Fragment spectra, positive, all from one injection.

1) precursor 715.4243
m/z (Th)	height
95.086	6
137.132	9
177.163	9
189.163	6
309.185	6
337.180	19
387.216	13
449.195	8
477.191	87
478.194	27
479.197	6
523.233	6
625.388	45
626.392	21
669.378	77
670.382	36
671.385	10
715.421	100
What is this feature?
Precursor loses C2H6O to 669.378. Fragments with one fitting formula: 95.086 C7H11+. Formula: undetermined. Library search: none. It comes off at 16.8 min.

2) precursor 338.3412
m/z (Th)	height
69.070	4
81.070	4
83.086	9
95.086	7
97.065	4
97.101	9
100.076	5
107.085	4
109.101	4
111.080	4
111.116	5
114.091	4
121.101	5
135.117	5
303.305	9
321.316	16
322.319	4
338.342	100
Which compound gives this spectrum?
A weak lead: FA 22:1 amide, C22H43NO, [M+H]+. It comes off at 16.8 min.
Peaks:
  m/z 69.070 C5H9+
  m/z 81.070 C6H9+
  m/z 83.086 C6H11+
  m/z 95.086 C7H11+
  m/z 97.065 C6H9O+
  m/z 97.101 C7H13+
  m/z 100.076 C5H10NO+
  m/z 107.085 C8H11+
  m/z 109.101 C8H13+
  m/z 111.080 C7H11O+
  m/z 111.116 C8H15+
  m/z 114.091 C6H12NO+
  m/z 121.101 C9H13+
  m/z 135.117 C10H15+
  m/z 303.305 C22H39+ (loss of H2O + NH3)
  m/z 321.316 C22H41O+ (loss of NH3)
  m/z 338.342 C22H44NO+ (precursor)

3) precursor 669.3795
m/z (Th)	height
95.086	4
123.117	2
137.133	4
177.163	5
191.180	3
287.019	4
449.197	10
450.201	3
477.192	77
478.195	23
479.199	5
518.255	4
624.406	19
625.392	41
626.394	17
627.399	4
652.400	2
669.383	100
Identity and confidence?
Precursor loses CO2 to 625.392. Formula: undetermined. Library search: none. It comes off at 16.8 min.

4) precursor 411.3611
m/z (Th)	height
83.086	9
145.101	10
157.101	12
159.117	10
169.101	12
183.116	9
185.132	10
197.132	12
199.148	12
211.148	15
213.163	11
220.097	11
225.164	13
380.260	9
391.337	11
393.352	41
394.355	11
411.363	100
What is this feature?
Best ion formula, uncertain: C29H47O+. Class: Steroids and steroid derivatives. It comes off at 16.8 min.
Peaks:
  m/z 83.086 C6H11+
  m/z 145.101 C11H13+
  m/z 157.101 C12H13+
  m/z 159.117 C12H15+
  m/z 169.101 C13H13+
  m/z 183.116 C14H15+
  m/z 185.132 C14H17+
  m/z 197.132 C15H17+
  m/z 199.148 C15H19+
  m/z 211.148 C16H19+
  m/z 213.163 C16H21+
  m/z 225.164 C17H21+
  m/z 393.352 C29H45+ (loss of H2O)
  m/z 411.363 C29H47O+ (precursor)
Chance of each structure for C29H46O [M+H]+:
  CC(C)CCCC(C)C1CCC2C3=CC=C4C(C)(CCC(O)C4(C)C)C3=CCC21C: 0.06
  CCC(CCC(C)C1CC=C2C3=CC=C4CC(O)CCC4(C)C3CCC21C)C(C)C (in silico): 0.05
  other: 0.89

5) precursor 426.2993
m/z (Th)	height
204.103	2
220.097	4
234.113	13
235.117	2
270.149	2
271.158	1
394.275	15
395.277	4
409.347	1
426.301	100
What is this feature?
Best ion formula, uncertain: C27H40NO3+. It comes off at 16.8 min.
Peaks:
  m/z 204.103 C12H14NO2+
  m/z 220.097 C12H14NO3+
  m/z 234.113 C13H16NO3+
  m/z 270.149 C17H20NO2+
  m/z 394.275 C26H36NO2+ (loss of CH4O)
  m/z 426.301 C27H40NO3+ (precursor)

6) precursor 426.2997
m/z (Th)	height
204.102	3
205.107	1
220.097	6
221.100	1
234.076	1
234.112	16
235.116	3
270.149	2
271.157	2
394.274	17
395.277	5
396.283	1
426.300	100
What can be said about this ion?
Best ion formula, uncertain: C27H40NO3+. It comes off at 16.8 min.
Peaks:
  m/z 204.102 C12H14NO2+
  m/z 220.097 C12H14NO3+
  m/z 234.112 C13H16NO3+
  m/z 270.149 C17H20NO2+
  m/z 394.274 C26H36NO2+ (loss of CH4O)
  m/z 426.300 C27H40NO3+ (precursor)

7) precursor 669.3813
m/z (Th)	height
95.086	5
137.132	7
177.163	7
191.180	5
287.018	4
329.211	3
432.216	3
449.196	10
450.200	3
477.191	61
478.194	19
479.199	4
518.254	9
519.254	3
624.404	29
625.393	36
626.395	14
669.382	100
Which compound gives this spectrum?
Precursor loses CO2 to 625.393. Fragments with one fitting formula: 95.086 C7H11+. Formula: undetermined. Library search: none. It comes off at 16.8 min.

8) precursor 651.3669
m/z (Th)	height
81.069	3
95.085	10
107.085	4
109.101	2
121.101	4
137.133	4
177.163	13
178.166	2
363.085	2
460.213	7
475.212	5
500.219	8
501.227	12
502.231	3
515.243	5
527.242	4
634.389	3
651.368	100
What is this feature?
Fragments with one fitting formula: 121.101 C9H13+, 109.101 C8H13+, 95.085 C7H11+, 81.069 C6H9+. Formula: undetermined. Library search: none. It comes off at 16.9 min.

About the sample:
Organism or sample type: Ircinia (sponge)
This injection: material: frozen sponge tissue; setting: Solomon Islands; method: C18 reversed phase, positive ESI, Bruker ImpactII Qq-TOF; extract: dichloromethane-methanol (1:1)
Data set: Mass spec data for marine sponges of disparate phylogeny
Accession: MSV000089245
